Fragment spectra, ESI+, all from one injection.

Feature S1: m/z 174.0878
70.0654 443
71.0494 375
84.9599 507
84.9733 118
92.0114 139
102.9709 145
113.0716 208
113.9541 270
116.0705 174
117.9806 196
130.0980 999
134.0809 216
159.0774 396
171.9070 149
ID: Tentative composition C6H12N3O3+. Confidence 0.71. RT = 0.7 min.
Candidates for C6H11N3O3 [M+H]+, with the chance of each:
- 2-oxoarginine, N=C(N)NCCCC(=O)C(=O)O, p=0.33
- none of these, p=0.67

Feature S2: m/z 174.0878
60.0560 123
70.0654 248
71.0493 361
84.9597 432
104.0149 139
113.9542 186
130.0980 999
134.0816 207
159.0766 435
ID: Peaks explained: 130.0980 C5H12N3O+, 71.0493 C4H7O+, 70.0654 C4H8N+. Tentative composition C6H12N3O3+. Confidence 0.71. RT = 0.8 min.
Candidates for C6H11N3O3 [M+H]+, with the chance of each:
- 2-oxoarginine, N=C(N)NCCCC(=O)C(=O)O, p=0.33
- none of these, p=0.67

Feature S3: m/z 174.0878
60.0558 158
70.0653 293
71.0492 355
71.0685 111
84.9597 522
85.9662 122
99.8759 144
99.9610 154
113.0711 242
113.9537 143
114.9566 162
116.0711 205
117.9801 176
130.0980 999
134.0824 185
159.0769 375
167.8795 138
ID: Tentative composition C6H12N3O3+. Confidence 0.71. RT = 0.9 min.
Candidates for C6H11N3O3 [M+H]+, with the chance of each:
- 2-oxoarginine, N=C(N)NCCCC(=O)C(=O)O, p=0.33
- none of these, p=0.67

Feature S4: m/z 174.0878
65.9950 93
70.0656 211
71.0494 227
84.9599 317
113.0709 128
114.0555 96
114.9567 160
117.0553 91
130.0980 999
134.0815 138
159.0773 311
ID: Peaks explained: 134.0815 C5H12NO3+, 130.0980 C5H12N3O+, 71.0494 C4H7O+, 70.0656 C4H8N+. Tentative composition C6H12N3O3+. Confidence 0.71. RT = 1.1 min.
Candidates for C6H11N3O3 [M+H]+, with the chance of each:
- 2-oxoarginine, N=C(N)NCCCC(=O)C(=O)O, p=0.33
- none of these, p=0.67

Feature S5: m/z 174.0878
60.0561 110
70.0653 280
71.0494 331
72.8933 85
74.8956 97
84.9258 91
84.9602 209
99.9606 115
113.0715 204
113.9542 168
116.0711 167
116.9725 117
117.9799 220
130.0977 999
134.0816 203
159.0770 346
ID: Fragment formulas: 130.0977 C5H12N3O+, 71.0494 C4H7O+, 70.0653 C4H8N+. Tentative composition C6H12N3O3+. Confidence 0.71. RT = 1.2 min.
Candidates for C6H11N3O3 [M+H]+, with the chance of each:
- 2-oxoarginine, N=C(N)NCCCC(=O)C(=O)O, p=0.33
- none of these, p=0.67

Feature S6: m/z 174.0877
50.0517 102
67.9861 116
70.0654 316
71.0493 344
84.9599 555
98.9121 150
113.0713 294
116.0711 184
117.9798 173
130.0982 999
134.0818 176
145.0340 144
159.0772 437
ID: Tentative composition C6H12N3O3+. Confidence 0.71. RT = 1.3 min.
Candidates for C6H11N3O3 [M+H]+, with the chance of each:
- 2-oxoarginine, N=C(N)NCCCC(=O)C(=O)O, p=0.33
- none of these, p=0.67

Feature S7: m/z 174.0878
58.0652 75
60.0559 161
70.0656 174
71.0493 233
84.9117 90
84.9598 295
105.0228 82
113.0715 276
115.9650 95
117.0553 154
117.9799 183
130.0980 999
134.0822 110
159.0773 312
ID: Tentative composition C6H12N3O3+. Confidence 0.71. RT = 1.4 min.
Candidates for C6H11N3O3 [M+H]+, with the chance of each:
- 2-oxoarginine, N=C(N)NCCCC(=O)C(=O)O, p=0.33
- none of these, p=0.67

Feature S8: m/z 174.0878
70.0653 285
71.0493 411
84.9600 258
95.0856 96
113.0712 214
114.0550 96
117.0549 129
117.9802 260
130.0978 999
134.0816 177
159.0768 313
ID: Tentative composition C6H12N3O3+. Confidence 0.71. RT = 1.4 min.
Candidates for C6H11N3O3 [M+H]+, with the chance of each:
- 2-oxoarginine, N=C(N)NCCCC(=O)C(=O)O, p=0.33
- none of these, p=0.67

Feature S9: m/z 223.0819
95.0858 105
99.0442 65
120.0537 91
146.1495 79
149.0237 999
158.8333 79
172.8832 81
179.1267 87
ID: By mass alone: 99.0442 C5H7O2+. RT = 1.5 min

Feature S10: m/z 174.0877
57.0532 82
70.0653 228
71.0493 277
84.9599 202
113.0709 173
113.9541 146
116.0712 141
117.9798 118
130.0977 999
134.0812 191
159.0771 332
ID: Tentative composition C6H12N3O3+. Confidence 0.71. RT = 1.6 min.
Candidates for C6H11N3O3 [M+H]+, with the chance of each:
- 2-oxoarginine, N=C(N)NCCCC(=O)C(=O)O, p=0.33
- none of these, p=0.67

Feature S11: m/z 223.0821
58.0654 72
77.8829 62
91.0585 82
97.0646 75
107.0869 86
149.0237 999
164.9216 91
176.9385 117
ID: By mass alone: 97.0646 C6H9O+, 58.0654 C3H8N+. RT = 1.7 min

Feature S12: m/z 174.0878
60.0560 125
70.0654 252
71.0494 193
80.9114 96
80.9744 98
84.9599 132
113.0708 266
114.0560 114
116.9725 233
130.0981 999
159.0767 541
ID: Tentative composition C6H12N3O3+. Confidence 0.71. RT = 1.9 min.
Candidates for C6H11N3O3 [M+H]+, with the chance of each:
- 2-oxoarginine, N=C(N)NCCCC(=O)C(=O)O, p=0.33
- none of these, p=0.67

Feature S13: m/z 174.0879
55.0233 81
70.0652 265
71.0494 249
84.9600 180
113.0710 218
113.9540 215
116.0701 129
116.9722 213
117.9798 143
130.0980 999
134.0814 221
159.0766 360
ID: Fragment formulas: 130.0980 C5H12N3O+, 71.0494 C4H7O+, 70.0652 C4H8N+. Tentative composition C6H12N3O3+. Confidence 0.71. RT = 1.9 min.
Candidates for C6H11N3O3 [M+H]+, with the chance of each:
- 2-oxoarginine, N=C(N)NCCCC(=O)C(=O)O, p=0.33
- none of these, p=0.67

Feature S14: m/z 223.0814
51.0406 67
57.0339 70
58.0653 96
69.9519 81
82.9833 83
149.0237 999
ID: By mass alone: 58.0653 C3H8N+, 57.0339 C3H5O+. RT = 1.9 min

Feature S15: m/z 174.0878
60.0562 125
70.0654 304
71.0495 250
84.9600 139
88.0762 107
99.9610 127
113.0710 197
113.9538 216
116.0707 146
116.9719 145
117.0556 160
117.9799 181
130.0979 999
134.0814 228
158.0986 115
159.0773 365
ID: Tentative composition C6H12N3O3+. Confidence 0.71. RT = 2.0 min.
Candidates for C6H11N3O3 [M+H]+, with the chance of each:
- 2-oxoarginine, N=C(N)NCCCC(=O)C(=O)O, p=0.33
- none of these, p=0.67

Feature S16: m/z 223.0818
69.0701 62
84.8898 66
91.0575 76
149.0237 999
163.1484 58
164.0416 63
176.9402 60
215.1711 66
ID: Not annotated. RT = 2.1 min

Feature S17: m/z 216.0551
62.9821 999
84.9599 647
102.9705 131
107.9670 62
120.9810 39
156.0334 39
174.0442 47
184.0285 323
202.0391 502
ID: Likely calcium adduct ion: CaC7H14NO4+. Confidence 0.68. RT = 2.8 min

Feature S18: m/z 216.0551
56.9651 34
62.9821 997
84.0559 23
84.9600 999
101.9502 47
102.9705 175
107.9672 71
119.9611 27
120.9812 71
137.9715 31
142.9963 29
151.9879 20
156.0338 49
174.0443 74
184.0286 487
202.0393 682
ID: Likely calcium adduct ion: CaC7H14NO4+. Confidence 0.68. RT = 2.8 min

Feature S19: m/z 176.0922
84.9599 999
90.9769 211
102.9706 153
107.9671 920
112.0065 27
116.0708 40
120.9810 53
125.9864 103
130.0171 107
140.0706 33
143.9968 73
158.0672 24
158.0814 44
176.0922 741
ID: Tentative composition C7H14NO4+. This spectrum alone may not be enough to confirm it. Some main peaks are unassigned, so the spectrum may be mixed. RT = 2.9 min

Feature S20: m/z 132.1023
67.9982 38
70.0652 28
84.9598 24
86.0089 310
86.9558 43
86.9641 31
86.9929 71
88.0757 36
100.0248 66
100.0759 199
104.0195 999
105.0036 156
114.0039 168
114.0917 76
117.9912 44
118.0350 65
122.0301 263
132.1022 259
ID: Ion C6H14NO2+, likely [M+H]+ of C6H13NO2; structure open. Some main peaks are unassigned, so the spectrum may be mixed. RT = 2.9 min

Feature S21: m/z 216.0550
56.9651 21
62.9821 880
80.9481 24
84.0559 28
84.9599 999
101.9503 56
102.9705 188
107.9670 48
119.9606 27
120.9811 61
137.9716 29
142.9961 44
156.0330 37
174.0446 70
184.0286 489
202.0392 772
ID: Likely calcium adduct ion: CaC7H14NO4+. Confidence 0.68. RT = 2.9 min

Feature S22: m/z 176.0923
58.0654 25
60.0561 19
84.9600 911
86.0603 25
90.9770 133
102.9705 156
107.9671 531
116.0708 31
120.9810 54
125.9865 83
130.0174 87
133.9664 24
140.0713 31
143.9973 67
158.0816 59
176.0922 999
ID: Tentative composition C7H14NO4+. This spectrum alone may not be enough to confirm it. Some main peaks are unassigned, so the spectrum may be mixed. RT = 2.9 min

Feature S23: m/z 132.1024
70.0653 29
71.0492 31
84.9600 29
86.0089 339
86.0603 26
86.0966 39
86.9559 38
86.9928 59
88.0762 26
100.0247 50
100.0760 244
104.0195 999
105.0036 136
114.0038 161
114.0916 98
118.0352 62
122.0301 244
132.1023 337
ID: Fragments: 114.0916 C6H12NO+, 100.0760 C5H10NO+. Ion C6H14NO2+, likely [M+H]+ of C6H13NO2; structure open. Some main peaks are unassigned, so the spectrum may be mixed. RT = 2.9 min

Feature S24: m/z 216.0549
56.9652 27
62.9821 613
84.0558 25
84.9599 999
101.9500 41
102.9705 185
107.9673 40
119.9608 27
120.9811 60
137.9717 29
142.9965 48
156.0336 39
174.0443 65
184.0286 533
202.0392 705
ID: Likely calcium adduct ion: CaC7H14NO4+. Confidence 0.68. RT = 2.9 min

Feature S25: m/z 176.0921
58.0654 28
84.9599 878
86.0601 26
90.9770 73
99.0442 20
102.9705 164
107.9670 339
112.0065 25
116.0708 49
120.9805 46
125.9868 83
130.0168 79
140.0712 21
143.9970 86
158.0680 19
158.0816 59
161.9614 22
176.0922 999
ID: Tentative composition C7H14NO4+. This spectrum alone may not be enough to confirm it. Some main peaks are unassigned, so the spectrum may be mixed. RT = 3.0 min

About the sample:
Acquired on: Q Exactive
Preparation in this study: Wastewater effluent samples, LC-HRMS/MS on Q Exactive, positive ionisation mode.
Material: wastewater effluent
Method: positive mode LC-MS/MS Q Exactive
Project: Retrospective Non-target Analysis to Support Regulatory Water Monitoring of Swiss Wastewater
